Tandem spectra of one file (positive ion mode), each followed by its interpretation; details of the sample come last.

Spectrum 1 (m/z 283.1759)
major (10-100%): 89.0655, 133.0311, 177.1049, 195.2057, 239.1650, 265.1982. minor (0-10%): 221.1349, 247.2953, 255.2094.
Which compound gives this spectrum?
Ion formula C12H27O7+; adduct and structure open. This scan alone may not settle the call. Some main peaks are unassigned, so the spectrum may be mixed. RT = 2.4 min

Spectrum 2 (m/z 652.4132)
major (10-100%): 133.0860 [C6H13O3+], 177.1120 [C8H17O4+], 184.0725 [C9H12O4+•]. minor (0-10%): 115.0562, 134.8637, 146.0670, 244.1302, 288.9313, 515.7161, 566.3726.
Which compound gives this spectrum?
[M+NH4]+ of C28H58O15, probably HO-PEG14-OH, OCCOCCOCCOCCOCCOCCOCCOCCOCCOCCOCCOCCOCCOCCO. Estimated probability 0.77. RT = 2.4 min.
Possible structures for C28H58O15 [M+NH4]+ (probability): 77% HO-PEG14-OH, OCCOCCOCCOCCOCCOCCOCCOCCOCCOCCOCCOCCOCCOCCO; 23% something else

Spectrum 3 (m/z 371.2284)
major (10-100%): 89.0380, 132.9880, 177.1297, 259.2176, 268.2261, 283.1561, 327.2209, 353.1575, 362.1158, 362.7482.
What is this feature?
Tentative composition C16H35O9+. This scan alone may not settle the call. Some main peaks are unassigned, so the spectrum may be mixed. RT = 2.4 min

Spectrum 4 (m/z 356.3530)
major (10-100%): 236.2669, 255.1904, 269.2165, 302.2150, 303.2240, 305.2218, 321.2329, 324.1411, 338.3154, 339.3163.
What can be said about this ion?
Tentative composition C22H46NO2+. Some main peaks are unassigned, so the spectrum may be mixed. RT = 2.4 min

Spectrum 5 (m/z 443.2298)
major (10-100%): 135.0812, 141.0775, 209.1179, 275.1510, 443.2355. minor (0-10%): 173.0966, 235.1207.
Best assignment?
Small ions: 141.0775 C5H9N4O+, 135.0812 C9H11O+. Tentative formulas, best first: C23H31N4O5+ (score 0.25, explains 73%). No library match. RT = 2.4 min

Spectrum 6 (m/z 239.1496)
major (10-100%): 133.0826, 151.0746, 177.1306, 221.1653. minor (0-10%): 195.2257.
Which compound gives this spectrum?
Ion formula C10H23O6+; adduct and structure open. This scan alone may not settle the call. Some main peaks are unassigned, so the spectrum may be mixed. RT = 2.4 min

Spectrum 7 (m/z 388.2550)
major (10-100%): 115.0563, 133.0862 [C6H13O3+], 159.0826, 177.1126 [C8H17O4+], 203.1087, 371.2290 [C16H35O9+ (NH3 lost)]. minor (0-10%): 221.1391.
Annotation?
[M+NH4]+ of C16H34O9, probably Octaethylene glycol, OCCOCCOCCOCCOCCOCCOCCOCCO. Estimated probability 0.88. RT = 2.4 min.
Possible structures for C16H34O9 [M+NH4]+ (probability): 88% Octaethylene glycol, OCCOCCOCCOCCOCCOCCOCCOCCO; 12% something else

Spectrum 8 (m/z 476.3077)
major (10-100%): 115.0562, 133.0861 [C6H13O3+], 159.0825, 177.1122 [C8H17O4+], 203.1085. minor (0-10%): 131.0713 [C6H11O3+], 221.1406, 459.2840.
Which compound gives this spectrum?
[M+NH4]+ of C20H42O11; best candidate, uncertain: decaethylene glycol, OCCOCCOCCOCCOCCOCCOCCOCCOCCOCCO. This scan alone may not settle the call. Estimated probability 0.69. RT = 2.5 min.
Possible structures for C20H42O11 [M+NH4]+ (probability): 69% decaethylene glycol, OCCOCCOCCOCCOCCOCCOCCOCCOCCOCCO; 31% something else

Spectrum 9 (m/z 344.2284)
major (10-100%): 104.9926, 115.0563, 116.0712, 133.0862 [C6H13O3+], 177.1129 [C8H17O4+], 200.1488, 201.1598, 202.1631, 203.1099, 327.2019 [C14H31O8+ (NH3 lost)].
What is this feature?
Tentative composition C14H34NO8+. This scan alone may not settle the call. Estimated probability 0.89. RT = 2.5 min

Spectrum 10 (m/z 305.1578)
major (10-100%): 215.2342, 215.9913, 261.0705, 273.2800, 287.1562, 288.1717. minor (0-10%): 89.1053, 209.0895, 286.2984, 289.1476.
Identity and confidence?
Ion formula C12H26NaO7+; adduct and structure open. This ion alone may not settle the call. Some main peaks are unassigned, so the spectrum may be mixed. RT = 2.5 min

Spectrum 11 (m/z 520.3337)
major (10-100%): 115.0563, 133.0862 [C6H13O3+], 159.0834, 177.1127 [C8H17O4+], 264.2704. minor (0-10%): 203.1109, 229.1443 [C12H21O4+], 262.7518, 398.1814, 502.5070.
Which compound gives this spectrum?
[M+NH4]+ of C22H46O12, probably undecaethylene glycol, OCCOCCOCCOCCOCCOCCOCCOCCOCCOCCOCCO. This scan alone may not settle the call. Estimated probability 0.72. RT = 2.5 min.
Possible structures for C22H46O12 [M+NH4]+ (probability): 72% undecaethylene glycol, OCCOCCOCCOCCOCCOCCOCCOCCOCCOCCOCCO; 6% CCOC(O)COCCOCCOCCOCCOCCOCCOCCOCCOCCO; 22% something else

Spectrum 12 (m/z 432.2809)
major (10-100%): 115.0563, 133.0862 [C6H13O3+], 159.0827, 177.1130 [C8H17O4+], 203.1103, 415.2572.
Best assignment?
[M+NH4]+ of C18H38O10, probably Nonaethylene glycol, OCCOCCOCCOCCOCCOCCOCCOCCOCCO. This scan alone may not settle the call. Estimated probability 0.85. RT = 2.6 min.
Possible structures for C18H38O10 [M+NH4]+ (probability): 85% Nonaethylene glycol, OCCOCCOCCOCCOCCOCCOCCOCCOCCO; 15% something else

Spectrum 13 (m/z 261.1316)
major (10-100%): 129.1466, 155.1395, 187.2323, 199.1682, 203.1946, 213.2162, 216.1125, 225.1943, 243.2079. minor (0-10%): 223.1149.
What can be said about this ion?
Tentative composition C10H22NaO6+. This scan alone may not settle the call. Some main peaks are unassigned, so the spectrum may be mixed. RT = 2.7 min

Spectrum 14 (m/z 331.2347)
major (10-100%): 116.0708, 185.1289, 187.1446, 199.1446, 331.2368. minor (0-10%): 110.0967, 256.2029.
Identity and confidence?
Small ions: 116.0708 C5H10NO2+, 110.0967 C7H12N+. Tentative formulas, best first: C15H31N4O4+ (score 0.40, explains 93%). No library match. RT = 2.7 min

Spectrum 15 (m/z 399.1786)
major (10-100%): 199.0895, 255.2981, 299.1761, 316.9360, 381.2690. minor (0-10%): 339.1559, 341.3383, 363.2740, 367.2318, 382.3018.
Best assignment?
Tentative composition C21H28NaO6+. This scan alone may not settle the call. Some main peaks are unassigned, so the spectrum may be mixed. RT = 2.7 min

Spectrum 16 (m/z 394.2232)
major (10-100%): 209.1118, 376.4365, 377.2215 [C21H31NO5+•]. minor (0-10%): 191.1606, 375.2797.
Best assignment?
Ion formula C21H32NO6+; adduct and structure open. This scan alone may not settle the call. Estimated probability 0.97. RT = 2.8 min

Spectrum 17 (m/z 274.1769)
major (10-100%): 128.0709 [C6H10NO2+], 128.9537, 173.1288 [C8H17N2O2+], 274.1765 [C12H24N3O4+ (precursor)]. minor (0-10%): 116.0707 [C5H10NO2+], 130.0861 [C6H12NO2+], 147.1132 [C6H15N2O2+], 185.1287 [C9H17N2O2+ (C3H7NO2 lost)], 234.9187, 242.1523.
What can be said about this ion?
Tentative composition C12H24N3O4+. Estimated probability 0.80. RT = 2.8 min

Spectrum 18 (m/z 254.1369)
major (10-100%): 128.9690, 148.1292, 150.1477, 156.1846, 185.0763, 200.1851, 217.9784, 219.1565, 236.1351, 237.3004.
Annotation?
Tentative composition C11H21NNaO4+. This ion alone may not settle the call. Some main peaks are unassigned, so the spectrum may be mixed. RT = 2.8 min

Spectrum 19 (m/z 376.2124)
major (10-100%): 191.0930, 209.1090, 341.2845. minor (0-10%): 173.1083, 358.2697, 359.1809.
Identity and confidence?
Ion formula C21H30NO5+; adduct and structure open. This scan alone may not settle the call. Some main peaks are unassigned, so the spectrum may be mixed. RT = 2.8 min

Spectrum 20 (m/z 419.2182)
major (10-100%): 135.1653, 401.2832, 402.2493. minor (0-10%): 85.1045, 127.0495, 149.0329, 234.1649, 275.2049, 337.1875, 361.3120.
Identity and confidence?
Tentative composition C22H31N2O6+. This ion alone may not settle the call. Some main peaks are unassigned, so the spectrum may be mixed. RT = 2.8 min

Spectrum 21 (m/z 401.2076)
major (10-100%): 209.1168 [C12H17O3+], 234.1132 [C13H16NO3+], 401.2083 [C22H29N2O5+ (precursor)]. minor (0-10%): 135.0803 [C9H11O+], 173.0965 [C12H13O+], 191.1066 [C12H15O2+], 200.1444 [C14H18N+], 212.1693, 341.1071, 396.8649.
Identity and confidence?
Tentative composition C22H29N2O5+. Estimated probability 0.87. RT = 2.9 min

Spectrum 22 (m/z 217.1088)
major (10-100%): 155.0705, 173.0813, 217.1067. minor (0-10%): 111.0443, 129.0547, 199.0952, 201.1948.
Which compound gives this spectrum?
Small ions: 173.0813 C8H13O4+, 155.0705 C8H11O3+, 129.0547 C6H9O3+, 111.0443 C6H7O2+. No confident formula. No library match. RT = 2.9 min

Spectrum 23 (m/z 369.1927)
major (10-100%): 128.9538, 135.0807 [C9H11O+], 141.0774 [C5H9N4O+], 235.1196 [C11H15N4O2+], 275.1507 [C14H19N4O2+ (C6H6O lost)]. minor (0-10%): 327.0782.
Annotation?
Tentative composition C20H25N4O3+. Estimated probability 0.68. RT = 2.9 min

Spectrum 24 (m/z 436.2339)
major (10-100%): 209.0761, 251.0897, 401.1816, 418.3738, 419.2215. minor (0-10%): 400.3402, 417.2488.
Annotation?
Ion formula C23H34NO7+; adduct and structure open. This scan alone may not settle the call. RT = 3.0 min

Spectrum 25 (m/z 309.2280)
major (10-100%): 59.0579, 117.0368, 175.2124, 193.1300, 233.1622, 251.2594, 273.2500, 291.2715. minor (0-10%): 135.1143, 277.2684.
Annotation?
Tentative composition C15H33O6+. This scan alone may not settle the call. Some main peaks are unassigned, so the spectrum may be mixed. RT = 3.0 min

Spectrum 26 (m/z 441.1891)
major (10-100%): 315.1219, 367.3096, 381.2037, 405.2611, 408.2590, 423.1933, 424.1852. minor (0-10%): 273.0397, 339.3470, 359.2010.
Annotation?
Tentative composition C23H30NaO7+. Some main peaks are unassigned, so the spectrum may be mixed. RT = 3.0 min

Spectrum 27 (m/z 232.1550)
major (10-100%): 107.0704 [C4H11O3+], 116.0529, 170.1178 [C9H16NO2+ (C2H6O2 lost)], 172.1157. minor (0-10%): 173.1075.
Best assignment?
Ion formula C11H22NO4+; adduct and structure open. This scan alone may not settle the call. Estimated probability 0.94. RT = 3.0 min

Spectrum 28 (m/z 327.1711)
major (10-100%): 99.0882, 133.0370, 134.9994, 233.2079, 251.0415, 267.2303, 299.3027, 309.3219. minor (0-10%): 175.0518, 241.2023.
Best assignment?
Ion formula C19H23N2O3+; adduct and structure open. This scan alone may not settle the call. Some main peaks are unassigned, so the spectrum may be mixed. RT = 3.1 min

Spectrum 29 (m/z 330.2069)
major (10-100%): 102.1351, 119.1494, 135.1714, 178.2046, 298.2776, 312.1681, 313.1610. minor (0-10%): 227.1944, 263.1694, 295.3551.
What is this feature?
Tentative composition C20H28NO3+. Some main peaks are unassigned, so the spectrum may be mixed. RT = 3.2 min

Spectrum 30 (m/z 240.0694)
major (10-100%): 152.0168 [C7H6NOS+ (C4H8O2 lost)].
Which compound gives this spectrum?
Tentative composition C11H14NO3S+. This scan alone may not settle the call. Estimated probability 0.74. RT = 3.2 min

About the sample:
Organism or sample type: Homo sapiens
MS platform: LTQ Orbitrap Velos
Sample: treatment: viral protein orf9b plasmid; material: cells; strain: HEK293T; time: 48 h
Title: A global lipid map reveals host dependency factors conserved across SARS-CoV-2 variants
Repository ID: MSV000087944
